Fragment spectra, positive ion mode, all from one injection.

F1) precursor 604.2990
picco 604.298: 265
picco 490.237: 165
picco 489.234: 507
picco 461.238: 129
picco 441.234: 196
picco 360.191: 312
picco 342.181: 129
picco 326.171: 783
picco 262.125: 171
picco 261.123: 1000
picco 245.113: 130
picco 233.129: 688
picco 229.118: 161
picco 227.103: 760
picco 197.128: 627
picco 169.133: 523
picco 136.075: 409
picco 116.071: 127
Likely beta-casochemotide-1, CC(C)C(NC(=O)C1CCCN1C(=O)C(N)Cc1ccc(O)cc1)C(=O)NC(CCC(=O)O)C(=O)N1CCCC1C(=O)O or a close isomer (C29H41N5O9, [M+H]+). Eluted at 171 s.
Peak formulas, by exact mass: m/z 604.298 precursor | m/z 489.234 C24H33N4O7+ | m/z 342.181 C19H24N3O3+ | m/z 261.123 C14H17N2O3+ | m/z 245.113 C10H17N2O5+ | m/z 233.129 C13H17N2O2+ | m/z 229.118 C10H17N2O4+ | m/z 227.103 C10H15N2O4+ | m/z 197.128 C10H17N2O2+ | m/z 169.133 C9H17N2O+ | m/z 136.075 C8H10NO+ | m/z 116.071 C5H10NO2+
Possible structures for C29H41N5O9 [M+H]+ (probability): beta-casochemotide-1, CC(C)C(NC(=O)C1CCCN1C(=O)C(N)Cc1ccc(O)cc1)C(=O)NC(CCC(=O)O)C(=O)N1CCCC1C(=O)O: 0.74 | other: 0.26

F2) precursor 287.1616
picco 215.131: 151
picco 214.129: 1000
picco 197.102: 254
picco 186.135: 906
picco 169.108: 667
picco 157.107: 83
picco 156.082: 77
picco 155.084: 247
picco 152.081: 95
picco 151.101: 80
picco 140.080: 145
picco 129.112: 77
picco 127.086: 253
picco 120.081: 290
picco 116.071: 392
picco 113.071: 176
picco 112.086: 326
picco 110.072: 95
By mass alone: 116.071 C5H10NO2+. Eluted at 172 s.

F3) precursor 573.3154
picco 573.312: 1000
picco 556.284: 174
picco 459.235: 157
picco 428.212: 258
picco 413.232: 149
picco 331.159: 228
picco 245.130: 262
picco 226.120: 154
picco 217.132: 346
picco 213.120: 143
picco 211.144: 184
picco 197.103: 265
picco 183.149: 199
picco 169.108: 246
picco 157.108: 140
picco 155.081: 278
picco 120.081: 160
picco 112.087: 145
Ion C27H41N8O6+, likely [M+H]+ of C27H40N8O6; structure open. Class: Polypeptides. This scan alone may not settle the call. Eluted at 172 s.
Peak formulas, by exact mass: m/z 573.312 precursor | m/z 556.284 C27H38N7O6+ (loss of NH3) | m/z 459.235 C22H31N6O5+ | m/z 217.132 C13H17N2O+ | m/z 211.144 C11H19N2O2+ | m/z 183.149 C10H19N2O+ | m/z 169.108 C7H13N4O+ | m/z 157.108 C6H13N4O+ | m/z 155.081 C7H11N2O2+ | m/z 120.081 C8H10N+ | m/z 112.087 C5H10N3+

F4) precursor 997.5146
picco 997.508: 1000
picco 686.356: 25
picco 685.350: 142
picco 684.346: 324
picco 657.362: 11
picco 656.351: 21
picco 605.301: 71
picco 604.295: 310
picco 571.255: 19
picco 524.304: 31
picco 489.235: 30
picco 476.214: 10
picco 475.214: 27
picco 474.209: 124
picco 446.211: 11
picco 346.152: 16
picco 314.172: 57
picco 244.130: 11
Ion formula probably C46H69N12O13+. Eluted at 173 s.

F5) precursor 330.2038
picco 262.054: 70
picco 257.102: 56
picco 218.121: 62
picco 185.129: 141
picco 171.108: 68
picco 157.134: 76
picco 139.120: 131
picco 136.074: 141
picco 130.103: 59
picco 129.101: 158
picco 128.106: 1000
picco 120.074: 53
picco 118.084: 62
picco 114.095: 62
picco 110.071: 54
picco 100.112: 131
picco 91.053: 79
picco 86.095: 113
Ion C15H28N3O5+, likely [M+H]+ of C15H27N3O5; structure open. This scan alone may not settle the call. Eluted at 173 s.
Peak formulas, by exact mass: m/z 185.129 C9H17N2O2+ | m/z 157.134 C8H17N2O+ | m/z 136.074 C8H10NO+ | m/z 129.101 C6H13N2O+ | m/z 128.106 C7H14NO+ | m/z 110.071 C5H8N3+ | m/z 100.112 C6H14N+ | m/z 91.053 C7H7+ | m/z 86.095 C5H12N+

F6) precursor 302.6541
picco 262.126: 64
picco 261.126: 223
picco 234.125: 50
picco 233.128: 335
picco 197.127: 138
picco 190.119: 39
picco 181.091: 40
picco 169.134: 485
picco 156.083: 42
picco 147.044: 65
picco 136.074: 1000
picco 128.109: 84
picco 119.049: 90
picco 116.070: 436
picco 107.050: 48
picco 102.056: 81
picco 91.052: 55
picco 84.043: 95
By mass alone: 102.056 C4H8NO2+. Eluted at 174 s.

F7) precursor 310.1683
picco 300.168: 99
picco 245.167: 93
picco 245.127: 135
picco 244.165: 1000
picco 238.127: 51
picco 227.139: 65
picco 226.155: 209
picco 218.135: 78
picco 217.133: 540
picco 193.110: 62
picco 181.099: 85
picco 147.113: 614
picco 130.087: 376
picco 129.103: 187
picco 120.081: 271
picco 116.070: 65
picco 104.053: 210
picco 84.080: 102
By mass alone: 116.070 C5H10NO2+, 84.080 C5H10N+. Eluted at 174 s.

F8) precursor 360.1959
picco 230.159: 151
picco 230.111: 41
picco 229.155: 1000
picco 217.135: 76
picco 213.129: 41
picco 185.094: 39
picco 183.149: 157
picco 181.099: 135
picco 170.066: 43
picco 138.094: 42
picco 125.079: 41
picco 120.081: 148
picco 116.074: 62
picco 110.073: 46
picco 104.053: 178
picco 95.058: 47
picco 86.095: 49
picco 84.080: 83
Ion C16H30N3O4S+, likely [M+H]+ of C16H29N3O4S; structure open. Eluted at 175 s.
Peak formulas, by exact mass: m/z 230.111 C9H16N3O4+ | m/z 229.155 C11H21N2O3+ | m/z 183.149 C10H19N2O+ | m/z 120.081 C8H10N+ | m/z 104.053 C4H10NS+ | m/z 86.095 C5H12N+ | m/z 84.080 C5H10N+
Possible structures for C16H29N3O4S [M+H]+ (probability): Met-Pro-Ile, CCC(C)C(NC(=O)C1CCCN1C(=O)C(N)CCSC)C(=O)O: 0.26 | Met-Pro-Leu, CSCCC(N)C(=O)N1CCCC1C(=O)NC(CC(C)C)C(=O)O: 0.21 | other: 0.53

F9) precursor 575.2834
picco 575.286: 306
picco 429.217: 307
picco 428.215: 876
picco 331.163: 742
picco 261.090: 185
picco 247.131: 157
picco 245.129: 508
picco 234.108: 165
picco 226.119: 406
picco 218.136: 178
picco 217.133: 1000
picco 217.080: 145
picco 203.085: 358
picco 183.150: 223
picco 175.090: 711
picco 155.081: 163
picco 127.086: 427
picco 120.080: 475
Ion C27H39N6O8+, likely [M+H]+ of C27H38N6O8; structure open. Eluted at 176 s.
Peak formulas, by exact mass: m/z 575.286 precursor | m/z 234.108 C8H16N3O5+ | m/z 226.119 C10H16N3O3+ | m/z 217.133 C13H17N2O+ | m/z 203.085 C16H11+ | m/z 183.150 C10H19N2O+ | m/z 155.081 C7H11N2O2+ | m/z 127.086 C6H11N2O+ | m/z 120.080 C8H10N+
Possible structures for C27H38N6O8 [M+H]+ (probability): CC(NC(=O)CNC(=O)C1CCCN1C(=O)C1CCCN1C(=O)C(N)Cc1ccccc1)C(=O)NC(CO)C(=O)O (in silico): 0.14 | NC(=O)CCC(NC(=O)C1CCCN1C(=O)C1CCCN1C(=O)C(N)Cc1ccccc1)C(=O)NC(CO)C(=O)O: 0.07 | other: 0.79

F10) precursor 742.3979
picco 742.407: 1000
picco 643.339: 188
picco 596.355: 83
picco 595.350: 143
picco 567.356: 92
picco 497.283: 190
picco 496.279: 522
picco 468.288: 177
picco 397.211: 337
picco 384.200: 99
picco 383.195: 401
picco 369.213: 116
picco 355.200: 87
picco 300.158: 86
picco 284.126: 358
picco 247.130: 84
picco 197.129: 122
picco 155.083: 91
Not annotated. Eluted at 177 s.

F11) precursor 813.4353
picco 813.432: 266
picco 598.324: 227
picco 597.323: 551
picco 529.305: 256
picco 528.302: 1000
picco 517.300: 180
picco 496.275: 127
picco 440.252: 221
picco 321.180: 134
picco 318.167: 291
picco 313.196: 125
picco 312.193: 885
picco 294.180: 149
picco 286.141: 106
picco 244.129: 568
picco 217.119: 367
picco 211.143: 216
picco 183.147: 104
Ion C36H61N8O13+, likely [M+H]+ of C36H60N8O13; structure open. Eluted at 177 s.
Peak formulas, by exact mass: m/z 813.432 precursor | m/z 294.180 C15H24N3O3+ | m/z 211.143 C11H19N2O2+

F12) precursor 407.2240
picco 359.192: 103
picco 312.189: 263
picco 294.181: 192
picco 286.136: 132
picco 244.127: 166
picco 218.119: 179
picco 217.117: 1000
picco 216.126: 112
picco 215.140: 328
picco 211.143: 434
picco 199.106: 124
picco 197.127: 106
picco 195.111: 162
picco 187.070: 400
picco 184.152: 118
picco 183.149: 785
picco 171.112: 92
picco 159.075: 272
Ion formula probably C18H32N4NaO5+. Another ion of the same compound would help confirm this. Eluted at 178 s.
Peak formulas, by exact mass: m/z 183.149 C10H19N2O+

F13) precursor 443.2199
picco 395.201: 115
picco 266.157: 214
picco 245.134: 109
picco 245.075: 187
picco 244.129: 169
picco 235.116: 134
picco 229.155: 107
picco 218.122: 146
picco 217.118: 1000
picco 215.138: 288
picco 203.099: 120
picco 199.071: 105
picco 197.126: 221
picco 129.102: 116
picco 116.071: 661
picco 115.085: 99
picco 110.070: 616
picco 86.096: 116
By mass alone: 116.071 C5H10NO2+, 115.085 C5H11N2O+, 86.096 C5H12N+. Eluted at 179 s.

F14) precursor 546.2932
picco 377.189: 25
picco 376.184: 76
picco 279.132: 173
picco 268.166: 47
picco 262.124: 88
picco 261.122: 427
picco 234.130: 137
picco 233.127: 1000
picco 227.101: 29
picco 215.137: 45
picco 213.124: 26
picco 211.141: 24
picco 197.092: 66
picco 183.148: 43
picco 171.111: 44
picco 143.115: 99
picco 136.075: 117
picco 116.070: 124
Tentatively CC(N)C(=O)NC(C(=O)N1CCCC1C(=O)NC(Cc1ccc(O)cc1)C(=O)N1CCCC1C(=O)O)C(C)C or a related isomer (C27H39N5O7, [M+H]+). Class: Polypeptides. Eluted at 180 s.
Peak formulas, by exact mass: m/z 261.122 C14H17N2O3+ | m/z 233.127 C13H17N2O2+ | m/z 197.092 C9H13N2O3+ | m/z 183.148 C10H19N2O+ | m/z 171.111 C8H15N2O2+ | m/z 136.075 C8H10NO+ | m/z 116.070 C5H10NO2+
Possible structures for C27H39N5O7 [M+H]+ (probability): CC(N)C(=O)NC(C(=O)N1CCCC1C(=O)NC(Cc1ccc(O)cc1)C(=O)N1CCCC1C(=O)O)C(C)C: 0.63 | other: 0.37

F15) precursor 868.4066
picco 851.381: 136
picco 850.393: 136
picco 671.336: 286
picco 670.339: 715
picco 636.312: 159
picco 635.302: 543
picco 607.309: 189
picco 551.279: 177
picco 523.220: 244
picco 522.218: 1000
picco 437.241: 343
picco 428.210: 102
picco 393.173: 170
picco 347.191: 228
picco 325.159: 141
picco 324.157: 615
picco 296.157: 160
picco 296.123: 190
Ion formula probably C37H58N9O15+. Eluted at 180 s.
Peak formulas, by exact mass: m/z 851.381 C37H55N8O15+ (loss of NH3) | m/z 850.393 C37H56N9O14+ (loss of H2O)

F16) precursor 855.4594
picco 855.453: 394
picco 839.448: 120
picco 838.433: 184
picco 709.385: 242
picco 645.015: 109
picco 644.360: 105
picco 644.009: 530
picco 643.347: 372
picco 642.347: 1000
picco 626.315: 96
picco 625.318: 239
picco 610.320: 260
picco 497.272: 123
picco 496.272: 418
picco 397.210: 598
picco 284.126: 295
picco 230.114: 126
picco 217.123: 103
Ion formula probably C37H63N10O13+. Eluted at 180 s.
Peak formulas, by exact mass: m/z 855.453 precursor | m/z 838.433 C37H60N9O13+ (loss of NH3) | m/z 217.123 C14H17O2+

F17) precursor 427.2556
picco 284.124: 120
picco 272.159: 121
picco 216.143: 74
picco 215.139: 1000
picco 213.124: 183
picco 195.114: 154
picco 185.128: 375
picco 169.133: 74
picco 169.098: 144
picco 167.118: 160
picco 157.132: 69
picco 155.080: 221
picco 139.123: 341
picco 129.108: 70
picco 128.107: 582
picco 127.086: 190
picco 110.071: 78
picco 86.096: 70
Ion C20H35N4O6+, likely [M+H]+ of C20H34N4O6; structure open. This scan alone may not settle the call. Eluted at 181 s.
Peak formulas, by exact mass: m/z 284.124 C12H18N3O5+ | m/z 272.159 C12H22N3O4+ | m/z 215.139 C10H19N2O3+ | m/z 213.124 C10H17N2O3+ | m/z 185.128 C9H17N2O2+ | m/z 169.133 C9H17N2O+ | m/z 169.098 C8H13N2O2+ | m/z 167.118 C9H15N2O+ | m/z 157.132 C8H17N2O+ | m/z 155.080 C7H11N2O2+ | m/z 139.123 C8H15N2+ | m/z 128.107 C7H14NO+ | m/z 127.086 C6H11N2O+ | m/z 110.071 C5H8N3+ | m/z 86.096 C5H12N+

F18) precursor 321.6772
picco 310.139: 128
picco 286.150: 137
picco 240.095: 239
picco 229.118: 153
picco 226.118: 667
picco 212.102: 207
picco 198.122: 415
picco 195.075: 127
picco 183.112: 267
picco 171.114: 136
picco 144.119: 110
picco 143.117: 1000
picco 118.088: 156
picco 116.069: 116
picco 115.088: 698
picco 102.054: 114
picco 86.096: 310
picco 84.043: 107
By mass alone: 116.069 C5H10NO2+, 115.088 C5H11N2O+, 102.054 C4H8NO2+, 86.096 C5H12N+. Possible markers: 86.096 (leucine or isoleucine immonium). Eluted at 182 s.

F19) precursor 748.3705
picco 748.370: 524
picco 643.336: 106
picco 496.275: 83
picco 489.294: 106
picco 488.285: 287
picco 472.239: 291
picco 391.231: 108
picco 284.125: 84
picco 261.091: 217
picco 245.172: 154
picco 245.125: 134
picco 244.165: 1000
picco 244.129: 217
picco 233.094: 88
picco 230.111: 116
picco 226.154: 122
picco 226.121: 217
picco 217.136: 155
Likely CSCCC(NC(=O)C(N)CCC(=O)O)C(=O)N1CCCC1C(=O)NC(Cc1ccccc1)C(=O)N1CCCC1C(=O)NC(CCCCN)C(=O)O or a close isomer (C35H53N7O9S, [M+H]+). Class: Polypeptides. Eluted at 182 s.
Peak formulas, by exact mass: m/z 748.370 precursor | m/z 244.165 C11H22N3O3+ | m/z 226.154 C11H20N3O2+ | m/z 217.136 C10H21N2OS+
Possible structures for C35H53N7O9S [M+H]+ (probability): CSCCC(NC(=O)C(N)CCC(=O)O)C(=O)N1CCCC1C(=O)NC(Cc1ccccc1)C(=O)N1CCCC1C(=O)NC(CCCCN)C(=O)O: 0.74 | other: 0.26

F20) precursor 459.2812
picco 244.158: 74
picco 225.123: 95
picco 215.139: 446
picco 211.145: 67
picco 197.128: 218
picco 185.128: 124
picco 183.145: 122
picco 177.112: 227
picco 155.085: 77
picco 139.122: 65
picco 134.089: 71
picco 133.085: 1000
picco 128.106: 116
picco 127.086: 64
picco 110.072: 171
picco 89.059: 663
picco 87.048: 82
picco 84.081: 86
[M+H]+ of C20H42O11, probably decaethylene glycol, OCCOCCOCCOCCOCCOCCOCCOCCOCCOCCO. Class: Organooxygen compounds. Eluted at 183 s.
Peak formulas, by exact mass: m/z 177.112 C8H17O4+ from *CCOCCOCCOCCO | m/z 155.085 C12H11+ | m/z 133.085 C6H13O3+ from *CCOCCOCCO | m/z 89.059 C4H9O2+ from *CCOCCO
Possible structures for C20H42O11 [M+H]+ (probability): decaethylene glycol, OCCOCCOCCOCCOCCOCCOCCOCCOCCOCCO: 0.83 | other: 0.17

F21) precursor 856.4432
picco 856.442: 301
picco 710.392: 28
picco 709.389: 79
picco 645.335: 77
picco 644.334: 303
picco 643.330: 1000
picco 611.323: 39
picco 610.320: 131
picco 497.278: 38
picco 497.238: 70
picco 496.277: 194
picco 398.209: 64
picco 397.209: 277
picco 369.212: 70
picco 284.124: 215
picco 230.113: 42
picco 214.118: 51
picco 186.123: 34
Ion C37H62N9O14+, likely [M+H]+ of C37H61N9O14; structure open. Class: Carboxylic acids and derivatives. Eluted at 183 s.
Peak formulas, by exact mass: m/z 856.442 precursor | m/z 214.118 C9H16N3O3+
Possible structures for C37H61N9O14 [M+H]+ (probability): CCC(C)C(NC(=O)C(CCC(=O)O)NC(=O)CNC(=O)C1CCCN1C(=O)C(NC(=O)C(N)CC(N)=O)C(C)C)C(=O)NC(C(=O)NC(CCC(=O)O)C(=O)O)C(C)C (in silico): 0.07 | CC(C)CC(NC(=O)C(CCC(=O)O)NC(=O)CNC(=O)C1CCCN1C(=O)C(NC(=O)C(N)CC(N)=O)C(C)C)C(=O)NC(C(=O)NC(CCC(=O)O)C(=O)O)C(C)C (in silico): 0.04 | other: 0.89

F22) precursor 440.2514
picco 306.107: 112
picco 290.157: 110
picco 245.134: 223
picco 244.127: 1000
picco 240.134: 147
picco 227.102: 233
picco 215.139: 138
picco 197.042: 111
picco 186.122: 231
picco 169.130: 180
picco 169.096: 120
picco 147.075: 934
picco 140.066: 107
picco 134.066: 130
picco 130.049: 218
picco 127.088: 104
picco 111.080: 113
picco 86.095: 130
By mass alone: 86.095 C5H12N+. Eluted at 183 s.

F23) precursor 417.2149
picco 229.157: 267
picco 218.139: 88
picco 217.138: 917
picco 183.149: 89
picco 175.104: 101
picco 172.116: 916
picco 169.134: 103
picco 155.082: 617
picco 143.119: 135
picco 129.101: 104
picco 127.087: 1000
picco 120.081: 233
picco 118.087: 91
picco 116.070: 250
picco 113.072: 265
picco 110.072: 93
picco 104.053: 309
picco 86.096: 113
Ion C21H29N4O5+, likely [M+H]+ of C21H28N4O5; structure open. This scan alone may not settle the call. Eluted at 187 s.
Peak formulas, by exact mass: m/z 229.157 C16H21O+ | m/z 183.149 C10H19N2O+ | m/z 169.134 C9H17N2O+ | m/z 155.082 C7H11N2O2+ | m/z 143.119 C7H15N2O+ | m/z 129.101 C6H13N2O+ | m/z 127.087 C6H11N2O+ | m/z 120.081 C8H10N+ | m/z 118.087 C5H12NO2+ | m/z 116.070 C5H10NO2+ | m/z 113.072 C5H9N2O+ | m/z 86.096 C5H12N+
Possible structures for C21H28N4O5 [M+H]+ (probability): NCC(=O)N1CCCC1C(=O)NC(Cc1ccccc1)C(=O)N1CCCC1C(=O)O (in silico): 0.15 | other: 0.85

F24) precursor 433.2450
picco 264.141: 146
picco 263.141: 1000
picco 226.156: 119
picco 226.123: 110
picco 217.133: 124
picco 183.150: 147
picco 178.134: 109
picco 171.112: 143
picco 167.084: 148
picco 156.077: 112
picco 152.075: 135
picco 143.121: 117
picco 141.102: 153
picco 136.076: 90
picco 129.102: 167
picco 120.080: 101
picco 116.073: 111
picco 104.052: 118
Unassigned. Eluted at 187 s.

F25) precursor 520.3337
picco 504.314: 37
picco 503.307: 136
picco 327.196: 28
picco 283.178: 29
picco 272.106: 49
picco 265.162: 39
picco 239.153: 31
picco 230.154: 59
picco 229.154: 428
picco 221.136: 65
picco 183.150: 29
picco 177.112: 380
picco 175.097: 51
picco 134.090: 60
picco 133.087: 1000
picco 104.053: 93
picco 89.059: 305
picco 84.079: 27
[M+NH4]+ of C22H46O12, probably undecaethylene glycol, OCCOCCOCCOCCOCCOCCOCCOCCOCCOCCOCCO. Class: Organooxygen compounds. Eluted at 188 s.
Peak formulas, by exact mass: m/z 503.307 C22H47O12+ (loss of NH3) | m/z 230.154 C15H20NO+ | m/z 221.136 C10H21O5+ from *CCOCCOCCOCCOCCO | m/z 177.112 C8H17O4+ from *CCOCCOCCOCCO | m/z 175.097 C8H15O4+ | m/z 133.087 C6H13O3+ from *CCOCCOCCO | m/z 89.059 C4H9O2+ from *CCOCCO
Possible structures for C22H46O12 [M+NH4]+ (probability): undecaethylene glycol, OCCOCCOCCOCCOCCOCCOCCOCCOCCOCCOCCO: 0.81 | other: 0.19

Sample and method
Acquired on: maXis
Sample metadata: treatment: Cholic acid; time: 1 h; setting: bioreactor
Study: Bile Acid Bioreactor Samples
